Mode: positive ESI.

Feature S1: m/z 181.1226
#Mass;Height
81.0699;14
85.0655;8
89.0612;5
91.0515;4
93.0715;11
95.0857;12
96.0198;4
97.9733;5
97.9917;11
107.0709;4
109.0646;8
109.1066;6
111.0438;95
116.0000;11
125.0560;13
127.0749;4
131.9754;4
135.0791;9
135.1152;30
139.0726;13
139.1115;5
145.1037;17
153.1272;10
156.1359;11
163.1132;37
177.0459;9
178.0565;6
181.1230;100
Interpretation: The ion is C11H17O2+. This scan alone may not settle the call. RT = 268 s

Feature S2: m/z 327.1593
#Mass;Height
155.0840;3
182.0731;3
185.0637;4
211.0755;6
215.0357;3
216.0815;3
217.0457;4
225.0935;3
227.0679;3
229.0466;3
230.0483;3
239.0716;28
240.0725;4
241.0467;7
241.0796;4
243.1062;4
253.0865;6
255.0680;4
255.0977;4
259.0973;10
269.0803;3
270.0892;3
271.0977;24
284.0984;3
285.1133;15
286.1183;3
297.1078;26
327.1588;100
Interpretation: The ion is C20H23O4+. This scan alone may not settle the call. RT = 269 s

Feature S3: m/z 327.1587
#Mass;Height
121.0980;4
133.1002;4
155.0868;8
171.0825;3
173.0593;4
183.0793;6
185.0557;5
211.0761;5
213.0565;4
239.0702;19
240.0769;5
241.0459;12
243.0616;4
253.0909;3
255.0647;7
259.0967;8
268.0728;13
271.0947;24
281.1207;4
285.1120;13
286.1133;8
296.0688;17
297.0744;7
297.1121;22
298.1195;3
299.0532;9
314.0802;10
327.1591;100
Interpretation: The ion is C20H23O4+. This scan alone may not settle the call. RT = 271 s

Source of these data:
Organism: Citrus sinensis
Mass spectrometer: maXis 4G
Preparation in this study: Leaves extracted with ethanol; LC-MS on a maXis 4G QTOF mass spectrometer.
This injection: extract: ethanol; material: leaf; method: maXis 4G LC-MS
Study: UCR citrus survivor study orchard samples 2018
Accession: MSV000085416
